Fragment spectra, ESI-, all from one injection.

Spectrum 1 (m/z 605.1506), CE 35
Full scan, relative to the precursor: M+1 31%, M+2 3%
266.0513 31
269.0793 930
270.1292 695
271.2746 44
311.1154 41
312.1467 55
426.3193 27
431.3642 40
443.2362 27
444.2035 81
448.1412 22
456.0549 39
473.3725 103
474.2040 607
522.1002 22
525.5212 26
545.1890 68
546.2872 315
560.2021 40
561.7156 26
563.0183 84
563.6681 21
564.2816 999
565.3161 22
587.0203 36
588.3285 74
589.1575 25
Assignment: Best ion formula, uncertain: C28H29O15-. Some main peaks are unassigned, so the spectrum may be mixed. Retention 4627 s.

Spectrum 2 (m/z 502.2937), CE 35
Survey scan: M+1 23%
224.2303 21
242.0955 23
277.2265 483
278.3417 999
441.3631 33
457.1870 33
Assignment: Best ion formula, uncertain: C25H45NO7P-. This ion alone may not settle the call. Some main peaks are unassigned, so the spectrum may be mixed. Retention 4596 s.

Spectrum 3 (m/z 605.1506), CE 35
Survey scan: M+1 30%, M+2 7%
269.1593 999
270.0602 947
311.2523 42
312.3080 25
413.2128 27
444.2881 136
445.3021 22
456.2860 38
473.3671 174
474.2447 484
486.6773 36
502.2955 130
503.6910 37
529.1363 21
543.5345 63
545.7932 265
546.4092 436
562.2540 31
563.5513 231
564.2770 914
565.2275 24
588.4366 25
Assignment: Best ion formula, uncertain: C28H29O15-. A better scan would help confirm this. Some main peaks are unassigned, so the spectrum may be mixed. Retention 4595 s.

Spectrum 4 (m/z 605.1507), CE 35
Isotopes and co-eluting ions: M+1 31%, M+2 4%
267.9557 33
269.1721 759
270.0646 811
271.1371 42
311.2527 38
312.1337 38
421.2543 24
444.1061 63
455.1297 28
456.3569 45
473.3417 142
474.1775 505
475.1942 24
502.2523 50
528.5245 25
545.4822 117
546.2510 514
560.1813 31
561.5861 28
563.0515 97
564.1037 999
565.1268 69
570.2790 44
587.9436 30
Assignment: Best ion formula, uncertain: C28H29O15-. A better scan would help confirm this. Some main peaks are unassigned, so the spectrum may be mixed. Retention 4593 s.

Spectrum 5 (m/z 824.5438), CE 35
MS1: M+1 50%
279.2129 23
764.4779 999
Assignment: Best ion formula, uncertain: C45H79NO10P-. Some main peaks are unassigned, so the spectrum may be mixed. Retention 4609 s.

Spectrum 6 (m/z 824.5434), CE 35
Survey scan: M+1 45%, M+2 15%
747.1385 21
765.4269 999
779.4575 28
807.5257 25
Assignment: Best ion formula, uncertain: C45H79NO10P-. A better scan would help confirm this. Some main peaks are unassigned, so the spectrum may be mixed. Retention 4590 s.

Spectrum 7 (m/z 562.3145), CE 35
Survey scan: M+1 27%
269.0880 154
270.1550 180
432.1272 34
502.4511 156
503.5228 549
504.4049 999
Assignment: Best ion formula, uncertain: C27H49NO9P-. A better scan would help confirm this. Some main peaks are unassigned, so the spectrum may be mixed. Retention 4595 s.

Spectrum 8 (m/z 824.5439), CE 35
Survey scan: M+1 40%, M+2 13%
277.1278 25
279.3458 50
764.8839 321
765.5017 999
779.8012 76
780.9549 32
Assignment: Best ion formula, uncertain: C45H79NO10P-. A better scan would help confirm this. Retention 4627 s.

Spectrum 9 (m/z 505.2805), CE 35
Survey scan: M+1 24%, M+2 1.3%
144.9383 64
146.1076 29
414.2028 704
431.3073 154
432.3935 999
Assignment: Best ion formula, uncertain: C28H41O8-. Some main peaks are unassigned, so the spectrum may be mixed. Retention 4627 s.

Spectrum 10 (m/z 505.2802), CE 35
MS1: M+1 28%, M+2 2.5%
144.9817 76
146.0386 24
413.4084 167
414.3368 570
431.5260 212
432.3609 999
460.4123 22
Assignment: Best ion formula, uncertain: C28H41O8-. A better scan would help confirm this. Some main peaks are unassigned, so the spectrum may be mixed. Retention 4629 s.

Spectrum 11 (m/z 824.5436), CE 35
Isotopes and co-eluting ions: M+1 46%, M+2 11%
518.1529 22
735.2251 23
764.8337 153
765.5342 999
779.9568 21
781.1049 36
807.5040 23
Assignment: A weak lead: PE 38:5, C43H76NO8P, [M+CH3COO]-. A better scan would help confirm this. Confidence 0.69. Retention 4593 s.
Fragment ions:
- 765.5342 C43H76NO8P-•

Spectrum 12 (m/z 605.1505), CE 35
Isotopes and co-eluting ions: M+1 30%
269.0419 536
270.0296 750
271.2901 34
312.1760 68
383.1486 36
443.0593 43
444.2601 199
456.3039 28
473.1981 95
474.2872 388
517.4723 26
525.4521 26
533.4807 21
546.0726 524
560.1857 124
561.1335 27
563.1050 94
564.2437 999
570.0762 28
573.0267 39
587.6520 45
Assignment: Best ion formula, uncertain: C28H29O15-. Some main peaks are unassigned, so the spectrum may be mixed. Retention 4629 s.

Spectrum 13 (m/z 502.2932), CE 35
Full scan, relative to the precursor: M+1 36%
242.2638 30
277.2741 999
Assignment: Best ion formula, uncertain: C25H45NO7P-. This ion alone may not settle the call. Retention 4589 s.

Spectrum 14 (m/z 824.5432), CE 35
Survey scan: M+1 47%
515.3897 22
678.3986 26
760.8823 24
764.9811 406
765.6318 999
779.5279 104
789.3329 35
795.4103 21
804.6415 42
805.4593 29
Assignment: Best ion formula, uncertain: C45H79NO10P-. A better scan would help confirm this. Some main peaks are unassigned, so the spectrum may be mixed. Retention 4623 s.

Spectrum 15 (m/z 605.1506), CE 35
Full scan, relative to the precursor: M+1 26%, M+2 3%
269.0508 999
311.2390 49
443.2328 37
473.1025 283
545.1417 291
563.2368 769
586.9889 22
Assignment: Best ion formula, uncertain: C28H29O15-. A better scan would help confirm this. Some main peaks are unassigned, so the spectrum may be mixed. Retention 4618 s.

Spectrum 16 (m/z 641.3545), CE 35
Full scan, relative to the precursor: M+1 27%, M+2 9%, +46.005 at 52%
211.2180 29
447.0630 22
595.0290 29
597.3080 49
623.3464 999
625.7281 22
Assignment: Candidate ion formulas, none certain: C40H47F2N2O3-, score 0.79; C34H49N4O8-, score 0.18. The first would be C40H48F2N2O3 as [M-H]-. Losses from the precursor: H2O to 623.3464. Retention 4612 s.

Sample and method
Listed for the study as a whole: Petroselinum crispum, blank sample
Mass spectrometer: LTQ-FT (Thermo Fisher Scientific)
Sample: treatment: greenhouse grown; cultivar: Paramount; organism: Petroselinum crispum
Dataset: LC-MS analysis of parsley
